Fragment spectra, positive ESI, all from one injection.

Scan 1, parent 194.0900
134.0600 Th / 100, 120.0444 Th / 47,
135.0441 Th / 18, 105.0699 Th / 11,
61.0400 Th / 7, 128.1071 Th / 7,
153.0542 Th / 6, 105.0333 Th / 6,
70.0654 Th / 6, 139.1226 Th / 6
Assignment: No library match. No confident formula. Fragments with one fitting formula: 70.0654 C4H8N+. Observed at 1.1 min.

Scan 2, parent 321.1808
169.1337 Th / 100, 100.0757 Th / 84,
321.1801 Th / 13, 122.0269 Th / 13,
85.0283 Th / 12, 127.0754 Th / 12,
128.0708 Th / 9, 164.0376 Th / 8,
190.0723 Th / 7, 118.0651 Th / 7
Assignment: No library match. Formula candidates: C17H25N2O4+ 0.28. Fragments with one fitting formula: 169.1337 C9H17N2O+, 128.0708 C6H10NO2+, 127.0754 C7H11O2+, 118.0651 C8H8N+, 100.0757 C5H10NO+, 85.0283 C4H5O2+. Observed at 1.2 min.

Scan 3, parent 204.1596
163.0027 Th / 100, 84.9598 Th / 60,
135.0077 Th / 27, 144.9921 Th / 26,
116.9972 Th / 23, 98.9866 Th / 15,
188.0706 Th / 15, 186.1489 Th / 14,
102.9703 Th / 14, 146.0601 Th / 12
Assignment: Ion C10H22NO3+, likely [M+H]+ of C10H21NO3; structure open. Some main peaks are unassigned, so the spectrum may be mixed. Observed at 1.2 min.

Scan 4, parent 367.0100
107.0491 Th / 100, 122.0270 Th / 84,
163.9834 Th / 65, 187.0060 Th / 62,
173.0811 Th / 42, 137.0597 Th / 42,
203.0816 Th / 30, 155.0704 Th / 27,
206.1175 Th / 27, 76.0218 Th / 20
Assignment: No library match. Formula candidates: C15H16BrN2O2S+ 0.13. Fragments with one fitting formula: 155.0704 C8H11O3+, 107.0491 C7H7O+. Observed at 1.2 min.

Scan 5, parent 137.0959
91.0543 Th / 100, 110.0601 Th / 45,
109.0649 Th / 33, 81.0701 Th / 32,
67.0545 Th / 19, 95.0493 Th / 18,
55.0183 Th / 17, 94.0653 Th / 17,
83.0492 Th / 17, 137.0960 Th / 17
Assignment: The ion is C9H13O+. A better scan would help confirm this. Observed at 1.3 min.
Assigned peaks: 55.0183: C3H3O+ (C6H10 lost) | 67.0545: C5H7+ (C4H6O lost) | 81.0701: C6H9+ (C3H4O lost) | 83.0492: C5H7O+ (C4H6 lost) | 91.0543: C7H7+ (C2H6O lost) | 95.0493: C6H7O+ (C3H6 lost) | 109.0649: C7H9O+ (C2H4 lost) | 137.0960: precursor

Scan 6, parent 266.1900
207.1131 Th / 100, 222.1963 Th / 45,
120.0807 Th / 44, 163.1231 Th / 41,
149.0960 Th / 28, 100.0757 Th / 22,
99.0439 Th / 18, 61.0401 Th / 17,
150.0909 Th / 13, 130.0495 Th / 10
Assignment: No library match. No confident formula. Fragments with one fitting formula: 120.0807 C8H10N+. Commonly read as 120.0807 (phenylalanine immonium), though other structures fit. Observed at 1.3 min.

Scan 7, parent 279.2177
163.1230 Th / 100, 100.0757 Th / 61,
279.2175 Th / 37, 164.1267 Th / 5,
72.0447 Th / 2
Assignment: Tentative composition C15H27N4O+. Observed at 1.5 min.
Assigned peaks: 100.0757: C5H10NO+ | 163.1230: C10H15N2+ | 279.2175: precursor

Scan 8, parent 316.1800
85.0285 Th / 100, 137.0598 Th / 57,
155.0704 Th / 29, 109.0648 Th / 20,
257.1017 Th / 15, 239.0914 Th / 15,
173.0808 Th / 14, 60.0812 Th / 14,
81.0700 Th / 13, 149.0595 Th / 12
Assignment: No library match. No confident formula. Fragments with one fitting formula: 109.0648 C7H9O+, 85.0285 C4H5O2+, 81.0700 C6H9+, 60.0812 C3H10N+. Commonly read as 85.0285 (the acylcarnitine marker), though other structures fit. Observed at 1.7 min.

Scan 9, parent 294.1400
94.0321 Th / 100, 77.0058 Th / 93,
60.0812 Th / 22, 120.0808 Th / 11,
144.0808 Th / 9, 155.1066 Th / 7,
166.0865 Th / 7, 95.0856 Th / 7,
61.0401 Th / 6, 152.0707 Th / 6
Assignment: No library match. No confident formula. Fragments with one fitting formula: 60.0812 C3H10N+. Observed at 1.7 min.

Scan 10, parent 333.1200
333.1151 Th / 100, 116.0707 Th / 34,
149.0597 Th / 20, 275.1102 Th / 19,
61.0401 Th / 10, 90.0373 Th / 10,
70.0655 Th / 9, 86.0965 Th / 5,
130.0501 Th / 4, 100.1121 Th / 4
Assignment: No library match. No confident formula. Fragments with one fitting formula: 130.0501 C5H8NO3+, 116.0707 C5H10NO2+, 100.1121 C6H14N+, 86.0965 C5H12N+, 70.0655 C4H8N+. Commonly read as 70.0655 (proline immonium), though other structures fit. Observed at 1.8 min.

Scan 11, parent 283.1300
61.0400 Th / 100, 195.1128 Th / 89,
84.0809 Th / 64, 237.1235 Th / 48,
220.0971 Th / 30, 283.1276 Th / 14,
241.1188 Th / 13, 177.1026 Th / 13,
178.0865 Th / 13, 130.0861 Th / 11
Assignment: Ion C13H19N2O5+, likely [M+H]+ of C13H18N2O5; structure open. Observed at 1.8 min.
Assigned peaks: 84.0809: C5H10N+ | 130.0861: C6H12NO2+ | 177.1026: C10H13N2O+ | 178.0865: C10H12NO2+ | 195.1128: C10H15N2O2+ (C3H4O3 lost) | 220.0971: C12H14NO3+ (CH5NO2 lost) | 237.1235: C12H17N2O3+ (CH2O2 lost) | 241.1188: C11H17N2O4+ (C2H2O lost) | 283.1276: precursor

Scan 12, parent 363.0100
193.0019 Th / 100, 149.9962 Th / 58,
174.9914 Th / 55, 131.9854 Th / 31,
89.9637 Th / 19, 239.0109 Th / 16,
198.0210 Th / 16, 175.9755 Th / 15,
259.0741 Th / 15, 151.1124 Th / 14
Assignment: Probably not a sample metabolite as such: iron adduct ion, FeC14H15N2O4S+. Observed at 1.9 min.

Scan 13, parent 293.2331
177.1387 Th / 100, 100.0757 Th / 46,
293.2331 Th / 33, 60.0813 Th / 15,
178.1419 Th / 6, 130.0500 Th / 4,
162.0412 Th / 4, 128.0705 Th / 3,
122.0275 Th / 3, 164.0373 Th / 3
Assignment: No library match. Formula candidates: C16H29N4O+ 0.44. Fragments with one fitting formula: 100.0757 C5H10NO+, 60.0813 C3H10N+. Observed at 1.9 min.

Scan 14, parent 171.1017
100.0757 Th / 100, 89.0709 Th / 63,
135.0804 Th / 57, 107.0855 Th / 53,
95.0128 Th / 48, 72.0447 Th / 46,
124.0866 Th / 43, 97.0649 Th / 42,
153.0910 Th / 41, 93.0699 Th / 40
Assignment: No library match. No confident formula. Losses from the precursor: H2O to 153.0910, 2 H2O to 135.0804, CH2O2 + H2O to 107.0855. Fragments with one fitting formula: 124.0866 C6H10N3+, 107.0855 C8H11+, 100.0757 C5H10NO+, 97.0649 C6H9O+, 93.0699 C7H9+. Observed at 2.0 min.

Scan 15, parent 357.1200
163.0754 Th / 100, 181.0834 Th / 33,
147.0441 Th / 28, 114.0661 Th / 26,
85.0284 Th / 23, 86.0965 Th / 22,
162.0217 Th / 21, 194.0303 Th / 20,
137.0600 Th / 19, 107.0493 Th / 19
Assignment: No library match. No confident formula. Fragments with one fitting formula: 137.0600 C8H9O2+, 114.0661 C4H8N3O+, 107.0493 C7H7O+, 86.0965 C5H12N+, 85.0284 C4H5O2+. Commonly read as 86.0965 (leucine or isoleucine immonium), though other structures fit. Observed at 2.1 min.

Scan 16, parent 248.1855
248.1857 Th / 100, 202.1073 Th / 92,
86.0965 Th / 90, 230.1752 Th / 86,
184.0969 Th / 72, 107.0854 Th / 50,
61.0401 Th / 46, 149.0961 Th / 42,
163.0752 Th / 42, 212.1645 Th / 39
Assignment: Tentative composition C12H26NO4+. Observed at 2.2 min.
Assigned peaks: 86.0965: C5H12N+ | 107.0854: C8H11+ | 149.0961: C10H13O+ (C2H13NO3 lost) | 212.1645: C12H22NO2+ (2 H2O lost) | 230.1752: C12H24NO3+ (H2O lost) | 248.1857: precursor

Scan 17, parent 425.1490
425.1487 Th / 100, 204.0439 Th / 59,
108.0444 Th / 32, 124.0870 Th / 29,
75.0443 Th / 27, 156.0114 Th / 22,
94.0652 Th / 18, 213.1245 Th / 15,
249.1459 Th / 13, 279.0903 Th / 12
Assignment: Ion C18H25N4O6S+, likely [M+H]+ of C18H24N4O6S; structure open. Observed at 2.2 min.
Possible structures for C18H24N4O6S [M+H]+ (probability): Cc1cc(C)nc(NS(=O)(=O)c2ccc(NC3OC(C)C(O)C(O)C3O)cc2)n1 (in silico) (0.21) | other (0.79)
Assigned peaks: 75.0443: C3H7O2+ | 94.0652: C6H8N+ | 108.0444: C6H6NO+ | 124.0870: C6H10N3+ | 156.0114: C6H6NO2S+ | 425.1487: precursor

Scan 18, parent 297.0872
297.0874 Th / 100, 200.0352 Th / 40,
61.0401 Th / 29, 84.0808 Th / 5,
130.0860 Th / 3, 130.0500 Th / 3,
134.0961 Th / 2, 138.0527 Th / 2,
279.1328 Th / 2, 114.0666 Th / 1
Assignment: Ion C11H18N2NaO4S+, likely [M+Na]+ of C11H18N2O4S; structure open. Likely class: Carboxylic acids and derivatives. Another ion of the same compound would help confirm this. Observed at 2.2 min.
Assigned peaks: 84.0808: C5H10N+ | 130.0500: C5H8NO3+ | 130.0860: C6H12NO2+ | 134.0961: C9H12N+ | 138.0527: C5H9NNaO2+ | 200.0352: C6H11NNaO3S+ (C5H7NO lost) | 297.0874: precursor

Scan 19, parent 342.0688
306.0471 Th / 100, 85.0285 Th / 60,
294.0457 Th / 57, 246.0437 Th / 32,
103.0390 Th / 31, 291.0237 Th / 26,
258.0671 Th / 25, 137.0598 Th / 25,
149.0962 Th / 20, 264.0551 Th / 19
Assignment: Probably not a sample metabolite as such: calcium adduct ion, CaC13H20NO5S+. Observed at 2.3 min.

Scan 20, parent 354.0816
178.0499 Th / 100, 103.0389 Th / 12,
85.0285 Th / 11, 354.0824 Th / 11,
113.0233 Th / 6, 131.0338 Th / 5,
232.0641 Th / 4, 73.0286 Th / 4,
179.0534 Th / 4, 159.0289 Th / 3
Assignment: Ion C15H16NO9+, likely [M+H]+ of C15H15NO9; structure open. Observed at 2.3 min.
Assigned peaks: 73.0286: C3H5O2+ | 85.0285: C4H5O2+ | 103.0389: C4H7O3+ | 113.0233: C5H5O3+ | 131.0338: C5H7O4+ | 178.0499: C9H8NO3+ | 354.0824: precursor

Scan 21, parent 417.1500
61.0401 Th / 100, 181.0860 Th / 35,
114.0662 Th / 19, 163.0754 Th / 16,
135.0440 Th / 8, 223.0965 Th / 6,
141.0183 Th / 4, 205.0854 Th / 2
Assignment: Tentative composition C17H25N2O10+. Another ion of the same compound would help confirm this. Observed at 2.3 min.
Assigned peaks: 135.0440: C8H7O2+ | 163.0754: C10H11O2+ | 181.0860: C10H13O3+ | 223.0965: C12H15O4+

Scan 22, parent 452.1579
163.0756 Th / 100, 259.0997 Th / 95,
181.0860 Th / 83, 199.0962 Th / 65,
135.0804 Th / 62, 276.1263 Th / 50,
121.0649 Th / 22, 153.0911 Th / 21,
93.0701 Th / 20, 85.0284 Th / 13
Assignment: Tentative composition C18H30NO10S+. Observed at 2.3 min.
Assigned peaks: 85.0284: C4H5O2+ | 93.0701: C7H9+ | 121.0649: C8H9O+ | 135.0804: C9H11O+ | 153.0911: C9H13O2+ | 163.0756: C10H11O2+ | 181.0860: C10H13O3+ | 199.0962: C10H15O4+ | 259.0997: C12H19O4S+ | 276.1263: C12H22NO4S+

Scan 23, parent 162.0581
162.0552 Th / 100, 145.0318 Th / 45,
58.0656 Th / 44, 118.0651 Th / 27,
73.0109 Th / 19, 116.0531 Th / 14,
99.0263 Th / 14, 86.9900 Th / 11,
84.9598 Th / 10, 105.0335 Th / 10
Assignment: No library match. No confident formula. Losses from the precursor: NH3 to 145.0318, CH2O2 to 116.0531. Fragments with one fitting formula: 58.0656 C3H8N+. Observed at 2.3 min.

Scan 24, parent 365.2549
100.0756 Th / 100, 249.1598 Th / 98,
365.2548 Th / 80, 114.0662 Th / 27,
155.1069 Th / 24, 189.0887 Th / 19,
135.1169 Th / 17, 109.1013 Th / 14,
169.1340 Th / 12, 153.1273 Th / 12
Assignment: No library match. Formula candidates: C19H33N4O3+ 0.85. The first would be C19H32N4O3 as [M+H]+. If C19H33N4O3+: peaks explained: 249.1598 C14H21N2O2+, 169.1340 C9H17N2O+, 155.1069 C9H15O2+, 153.1273 C10H17O+, 135.1169 C10H15+, 114.0662 C4H8N3O+, 109.1013 C8H13+, 100.0756 C5H10NO+. Observed at 2.4 min.

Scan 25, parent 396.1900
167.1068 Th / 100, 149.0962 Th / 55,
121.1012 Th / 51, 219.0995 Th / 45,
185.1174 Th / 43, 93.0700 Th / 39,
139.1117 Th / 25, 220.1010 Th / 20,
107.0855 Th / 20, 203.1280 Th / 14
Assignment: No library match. No confident formula. Fragments with one fitting formula: 149.0962 C10H13O+, 139.1117 C9H15O+, 121.1012 C9H13+, 107.0855 C8H11+, 93.0700 C7H9+. Observed at 2.4 min.

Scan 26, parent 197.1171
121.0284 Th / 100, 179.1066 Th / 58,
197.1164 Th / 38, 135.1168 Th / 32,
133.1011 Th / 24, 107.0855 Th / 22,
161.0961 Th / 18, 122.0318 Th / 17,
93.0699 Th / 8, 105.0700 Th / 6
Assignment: The ion is C11H17O3+. Another ion of the same compound would help confirm this. Observed at 2.4 min.
Assigned peaks: 93.0699: C7H9+ | 105.0700: C8H9+ (C3H8O3 lost) | 107.0855: C8H11+ (C3H6O3 lost) | 133.1011: C10H13+ (CH2O2 + H2O lost) | 135.1168: C10H15+ (CH2O3 lost) | 161.0961: C11H13O+ (2 H2O lost) | 179.1066: C11H15O2+ (H2O lost) | 197.1164: precursor

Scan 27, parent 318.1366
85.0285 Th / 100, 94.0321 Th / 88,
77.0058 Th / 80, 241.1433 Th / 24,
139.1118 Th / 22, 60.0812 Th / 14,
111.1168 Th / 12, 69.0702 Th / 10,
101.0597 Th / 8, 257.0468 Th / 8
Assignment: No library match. Formula candidates: C14H24NO5S+ 0.73. The first would be C14H23NO5S as [M+H]+. If C14H24NO5S+: fragments: 241.1433 C13H21O4+, 139.1118 C9H15O+, 111.1168 C8H15+, 101.0597 C5H9O2+, 94.0321 C2H8NOS+, 85.0285 C4H5O2+, 77.0058 C2H5OS+, 69.0702 C5H9+, 60.0812 C3H10N+. Observed at 2.5 min.

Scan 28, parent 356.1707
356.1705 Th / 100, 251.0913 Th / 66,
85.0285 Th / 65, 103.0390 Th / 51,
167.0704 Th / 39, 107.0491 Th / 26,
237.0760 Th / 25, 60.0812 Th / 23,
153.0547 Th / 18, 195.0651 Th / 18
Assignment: Tentative composition C17H26NO7+. Observed at 2.5 min.
Assigned peaks: 60.0812: C3H10N+ | 85.0285: C4H5O2+ | 103.0390: C4H7O3+ | 107.0491: C7H7O+ | 153.0547: C8H9O3+ | 167.0704: C9H11O3+ | 195.0651: C10H11O4+ | 237.0760: C12H13O5+ | 251.0913: C13H15O5+ | 356.1705: precursor

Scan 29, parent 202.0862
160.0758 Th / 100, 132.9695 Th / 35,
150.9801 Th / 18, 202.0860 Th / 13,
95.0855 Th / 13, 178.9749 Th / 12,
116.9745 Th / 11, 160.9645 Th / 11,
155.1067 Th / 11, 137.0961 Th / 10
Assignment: Tentative composition C12H12NO2+. Observed at 2.5 min.

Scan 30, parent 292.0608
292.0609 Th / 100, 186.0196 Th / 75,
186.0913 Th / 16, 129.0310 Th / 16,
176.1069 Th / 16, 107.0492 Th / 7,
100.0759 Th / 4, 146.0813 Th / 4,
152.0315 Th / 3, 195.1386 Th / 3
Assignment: Tentative composition C12H15NNaO4S+. Observed at 2.6 min.
Assigned peaks: 100.0759: C5H10NO+ | 107.0492: C7H7O+ | 129.0310: C7H6NaO+ | 146.0813: C6H12NO3+ | 152.0315: C5H7NNaO3+ | 176.1069: C11H14NO+ | 186.0196: C5H9NNaO3S+ | 186.0913: C12H12NO+ | 292.0609: precursor

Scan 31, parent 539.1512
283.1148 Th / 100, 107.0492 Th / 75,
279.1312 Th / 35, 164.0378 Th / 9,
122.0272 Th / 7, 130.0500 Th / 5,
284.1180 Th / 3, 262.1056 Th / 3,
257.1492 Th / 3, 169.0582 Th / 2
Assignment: Tentative composition C24H31N2O8S2+. Another ion of the same compound would help confirm this. Observed at 2.6 min.
Assigned peaks: 107.0492: C7H7O+ | 122.0272: C3H8NO2S+ | 130.0500: C5H8NO3+ | 164.0378: C5H10NO3S+

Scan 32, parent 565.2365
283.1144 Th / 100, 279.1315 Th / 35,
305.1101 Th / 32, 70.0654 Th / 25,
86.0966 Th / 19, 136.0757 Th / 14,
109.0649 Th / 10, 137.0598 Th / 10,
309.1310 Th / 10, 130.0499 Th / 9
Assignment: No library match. No confident formula. Fragments with one fitting formula: 136.0757 C8H10NO+, 130.0499 C5H8NO3+, 109.0649 C7H9O+, 86.0966 C5H12N+, 70.0654 C4H8N+. Commonly read as 86.0966 (leucine or isoleucine immonium), 70.0654 (proline immonium), though other structures fit. Observed at 2.6 min.

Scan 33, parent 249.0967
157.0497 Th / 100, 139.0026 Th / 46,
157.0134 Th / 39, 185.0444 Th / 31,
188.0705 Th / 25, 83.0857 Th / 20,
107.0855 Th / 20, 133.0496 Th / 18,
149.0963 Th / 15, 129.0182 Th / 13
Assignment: Ion C10H17O7+, likely [M+H]+ of C10H16O7; structure open. Observed at 2.6 min.
Possible structures for C10H16O7 [M+H]+ (probability): 5-ethoxy-3-ethoxycarbonyl-3-hydroxy-5-oxopentanoic acid, CCOC(=O)CC(O)(CC(=O)O)C(=O)OCC (0.38) | CCOC(=O)CC(O)(CC(=O)OCC)C(=O)O (0.14) | 2-ethoxy-2-(2-ethoxy-2-oxoethyl)butanedioic acid, CCOC(=O)CC(CC(=O)O)(OCC)C(=O)O (0.08) | other (0.40)
Assigned peaks: 83.0857: C6H11+ | 107.0855: C8H11+ | 129.0182: C5H5O4+ | 133.0496: C5H9O4+ | 157.0497: C7H9O4+ (C3H8O3 lost) | 185.0444: C8H9O5+ (C2H8O2 lost)

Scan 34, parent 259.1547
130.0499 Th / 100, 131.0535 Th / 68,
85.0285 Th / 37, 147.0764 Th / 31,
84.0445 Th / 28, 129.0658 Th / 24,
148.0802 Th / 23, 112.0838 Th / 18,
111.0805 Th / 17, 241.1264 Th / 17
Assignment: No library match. No confident formula. Fragments with one fitting formula: 111.0805 C7H11O+, 85.0285 C4H5O2+, 84.0445 C4H6NO+. Commonly read as 84.0445 (glutamate or glutamine fragment), though other structures fit. Observed at 2.6 min.

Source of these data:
Source: Homo sapiens
MS platform: Q Exactive
Preparation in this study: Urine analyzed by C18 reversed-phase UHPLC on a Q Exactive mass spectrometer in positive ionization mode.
Sample: method: C18 RP-UHPLC positive mode, Q Exactive; clinical group: type 1 diabetes; material: urine
Data set: SEED Grants - - Urine
